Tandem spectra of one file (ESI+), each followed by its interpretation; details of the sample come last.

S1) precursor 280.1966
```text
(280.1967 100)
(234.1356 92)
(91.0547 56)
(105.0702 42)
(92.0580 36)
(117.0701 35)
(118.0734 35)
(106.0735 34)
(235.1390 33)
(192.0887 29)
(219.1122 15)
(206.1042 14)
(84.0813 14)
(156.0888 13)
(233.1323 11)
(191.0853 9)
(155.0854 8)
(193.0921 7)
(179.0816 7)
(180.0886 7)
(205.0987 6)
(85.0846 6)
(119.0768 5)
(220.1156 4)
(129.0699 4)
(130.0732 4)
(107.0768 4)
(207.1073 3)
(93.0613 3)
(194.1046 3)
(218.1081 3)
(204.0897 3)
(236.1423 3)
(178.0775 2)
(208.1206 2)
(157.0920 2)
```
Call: Tentative composition C20H24N+. What was isolated is the M+2 isotope of that ion. Elutes at 244 s.

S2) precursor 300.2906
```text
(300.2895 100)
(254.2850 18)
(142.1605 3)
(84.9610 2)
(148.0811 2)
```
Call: Ion C18H38NO2+, likely [M+H]+ of C18H37NO2; structure open. Elutes at 271 s.
Peaks: 300.2895 = C18H38NO2+ (precursor); 254.2850 = C17H36N+; 142.1605 = C9H20N+
Structure candidates for C18H37NO2 [M+H]+, most likely first: 30% 2-(octylamino)decanoic acid, CCCCCCCCNC(CCCCCCCC)C(=O)O; 8% 2-(heptylamino)undecanoic acid, CCCCCCCCCC(NCCCCCCC)C(=O)O; 7% 2-(hexylamino)dodecanoic acid, CCCCCCCCCCC(NCCCCCC)C(=O)O; 3% 2-(propylamino)pentadecanoic acid, CCCCCCCCCCCCCC(NCCC)C(=O)O; 52% other

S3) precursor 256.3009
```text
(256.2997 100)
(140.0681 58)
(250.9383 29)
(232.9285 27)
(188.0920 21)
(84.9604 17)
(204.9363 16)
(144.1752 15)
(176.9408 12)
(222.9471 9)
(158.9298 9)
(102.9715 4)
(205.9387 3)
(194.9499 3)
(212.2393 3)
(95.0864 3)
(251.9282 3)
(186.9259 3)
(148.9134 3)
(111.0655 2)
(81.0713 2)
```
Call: Tentative composition C17H38N+. This spectrum alone may not be enough to confirm it. Much of the strong signal is not assigned to this ion. Elutes at 279 s.

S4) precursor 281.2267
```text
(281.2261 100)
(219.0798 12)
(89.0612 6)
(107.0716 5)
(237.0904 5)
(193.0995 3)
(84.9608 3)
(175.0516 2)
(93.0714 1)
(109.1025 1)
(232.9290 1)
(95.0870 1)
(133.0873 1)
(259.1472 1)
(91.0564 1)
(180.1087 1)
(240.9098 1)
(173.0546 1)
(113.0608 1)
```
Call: Low-mass fragments fit 109.1025 C8H13+, 95.0870 C7H11+, 93.0714 C7H9+. No confident formula. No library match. Elutes at 254 s.

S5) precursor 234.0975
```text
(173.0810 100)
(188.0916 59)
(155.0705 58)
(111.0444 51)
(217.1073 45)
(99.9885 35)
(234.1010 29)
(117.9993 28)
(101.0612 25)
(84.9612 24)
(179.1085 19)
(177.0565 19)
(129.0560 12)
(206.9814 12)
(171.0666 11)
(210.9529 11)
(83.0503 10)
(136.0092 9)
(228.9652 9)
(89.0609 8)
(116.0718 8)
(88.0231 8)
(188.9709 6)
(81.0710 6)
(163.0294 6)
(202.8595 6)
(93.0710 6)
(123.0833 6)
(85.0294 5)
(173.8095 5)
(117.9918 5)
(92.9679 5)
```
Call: Ion C9H16NO6+, likely [M+H]+ of C9H15NO6; structure open. Elutes at 268 s.
Peaks: 234.1010 = C9H16NO6+ (precursor); 188.0916 = C8H14NO4+; 173.0810 = C8H13O4+; 171.0666 = C8H11O4+; 155.0705 = C8H11O3+; 129.0560 = C6H9O3+; 116.0718 = C5H10NO2+; 111.0444 = C6H7O2+; 101.0612 = C5H9O2+; 93.0710 = C7H9+; 89.0609 = C4H9O2+; 85.0294 = C4H5O2+; 83.0503 = C5H7O+; 81.0710 = C6H9+

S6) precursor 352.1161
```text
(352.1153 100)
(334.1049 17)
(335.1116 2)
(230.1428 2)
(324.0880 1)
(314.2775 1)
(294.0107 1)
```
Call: Ion formula C18H19NNaO5+; adduct and structure open. This scan alone may not settle the call. Elutes at 238 s.
Peaks: 352.1153 = C18H19NNaO5+ (precursor); 334.1049 = C18H17NNaO4+; 324.0880 = C16H15NNaO5+

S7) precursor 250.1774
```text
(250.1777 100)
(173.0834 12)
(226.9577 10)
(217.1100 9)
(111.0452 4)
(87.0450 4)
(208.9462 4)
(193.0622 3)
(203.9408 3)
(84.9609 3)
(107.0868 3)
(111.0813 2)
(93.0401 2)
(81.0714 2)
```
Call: Ion formula C13H25NNaO2+; adduct and structure open. Another ion of the same compound would help confirm this. Elutes at 268 s.

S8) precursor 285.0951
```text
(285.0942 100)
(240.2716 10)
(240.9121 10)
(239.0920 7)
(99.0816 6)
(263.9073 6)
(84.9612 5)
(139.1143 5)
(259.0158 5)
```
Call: Tentative composition C11H18NaO7+. Another ion of the same compound would help confirm this. Elutes at 259 s.

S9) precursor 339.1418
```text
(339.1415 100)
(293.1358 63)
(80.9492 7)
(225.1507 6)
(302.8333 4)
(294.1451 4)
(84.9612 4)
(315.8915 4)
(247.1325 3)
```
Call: Tentative composition C15H24NaO7+. Elutes at 261 s.
Peaks: 339.1415 = C15H24NaO7+ (precursor); 293.1358 = C14H22NaO5+; 225.1507 = C13H21O3+

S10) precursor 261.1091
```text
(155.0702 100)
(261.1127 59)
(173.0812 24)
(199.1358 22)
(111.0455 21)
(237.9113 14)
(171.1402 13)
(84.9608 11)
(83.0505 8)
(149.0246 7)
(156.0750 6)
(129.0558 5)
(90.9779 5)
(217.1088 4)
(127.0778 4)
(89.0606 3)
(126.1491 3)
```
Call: Low-mass fragments fit 111.0455 C6H7O2+, 83.0505 C5H7O+. Candidate ion formulas, none certain: C10H17N2O6+ (score 0.25, explains 57%). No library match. Elutes at 239 s.

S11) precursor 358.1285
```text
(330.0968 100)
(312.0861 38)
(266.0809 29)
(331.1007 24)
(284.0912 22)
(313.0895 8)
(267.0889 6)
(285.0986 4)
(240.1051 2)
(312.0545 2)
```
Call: Ion C19H20NO6+, likely [M+H]+ of C19H19NO6; structure open. Elutes at 241 s.
Peaks: 330.0968 = C17H16NO6+; 312.0861 = C17H14NO5+; 284.0912 = C16H14NO4+; 267.0889 = C13H15O6+; 266.0809 = C16H12NO3+
Structure candidates for C19H19NO6 [M+H]+, most likely first: 10% CCOC(=O)c1cn2c(cc1=O)-c1cc3c(cc1CC2)OCC(O)CO3; 90% other

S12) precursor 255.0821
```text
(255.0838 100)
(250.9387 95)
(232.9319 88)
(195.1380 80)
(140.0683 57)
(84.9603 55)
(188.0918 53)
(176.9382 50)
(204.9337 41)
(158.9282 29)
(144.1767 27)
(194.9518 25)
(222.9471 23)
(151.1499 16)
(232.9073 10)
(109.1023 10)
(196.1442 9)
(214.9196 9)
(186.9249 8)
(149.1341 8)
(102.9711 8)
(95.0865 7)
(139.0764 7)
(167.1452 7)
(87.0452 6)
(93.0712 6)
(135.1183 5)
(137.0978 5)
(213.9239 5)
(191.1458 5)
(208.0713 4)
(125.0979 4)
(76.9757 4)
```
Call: Low-mass fragments fit 137.0978 C9H13O+, 135.1183 C10H15+, 109.1023 C8H13+, 95.0865 C7H11+, 93.0712 C7H9+, 87.0452 C4H7O2+. No confident formula. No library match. Elutes at 272 s.

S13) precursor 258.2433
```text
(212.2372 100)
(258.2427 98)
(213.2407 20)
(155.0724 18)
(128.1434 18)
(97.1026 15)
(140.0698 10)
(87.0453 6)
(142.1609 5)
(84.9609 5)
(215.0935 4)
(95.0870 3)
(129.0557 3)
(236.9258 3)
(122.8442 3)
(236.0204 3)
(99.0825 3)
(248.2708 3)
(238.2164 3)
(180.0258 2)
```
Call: Ion C15H32NO2+, likely [M+H]+ of C15H31NO2; structure open. This scan alone may not settle the call. Elutes at 258 s.
Peaks: 258.2427 = C15H32NO2+ (precursor); 212.2372 = C14H30N+; 142.1609 = C9H20N+; 128.1434 = C8H18N+; 97.1026 = C7H13+; 87.0453 = C4H7O2+
Structure candidates for C15H31NO2 [M+H]+, most likely first: 25% 2-aminopentadecanoic acid, CCCCCCCCCCCCCC(N)C(=O)O; 75% other

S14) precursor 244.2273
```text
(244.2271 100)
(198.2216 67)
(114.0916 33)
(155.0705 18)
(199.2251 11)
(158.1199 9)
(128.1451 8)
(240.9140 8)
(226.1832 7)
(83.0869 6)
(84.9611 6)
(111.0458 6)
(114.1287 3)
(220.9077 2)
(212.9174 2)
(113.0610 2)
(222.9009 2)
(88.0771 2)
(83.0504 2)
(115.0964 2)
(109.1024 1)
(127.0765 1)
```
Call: Tentative composition C14H30NO2+. Another ion of the same compound would help confirm this. Elutes at 272 s.
Peaks: 244.2271 = C14H30NO2+ (precursor); 198.2216 = C13H28N+; 128.1451 = C8H18N+; 114.1287 = C7H16N+; 114.0916 = C6H12NO+; 83.0869 = C6H11+

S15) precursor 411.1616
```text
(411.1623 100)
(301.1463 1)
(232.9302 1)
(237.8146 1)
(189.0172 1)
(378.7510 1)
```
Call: Tentative composition C18H28NaO9+. Another ion of the same compound would help confirm this. Elutes at 263 s.

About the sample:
Acquired on: Q Exactive
Study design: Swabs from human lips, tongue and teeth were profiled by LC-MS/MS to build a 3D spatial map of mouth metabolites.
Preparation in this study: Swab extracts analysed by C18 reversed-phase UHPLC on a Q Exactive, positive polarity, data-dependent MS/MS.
Method: C18 RP-UHPLC, Q Exactive, positive mode
Run type: standard
Study: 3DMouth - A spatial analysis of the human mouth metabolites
Keywords: Human, Swab, Mouth, Teeth
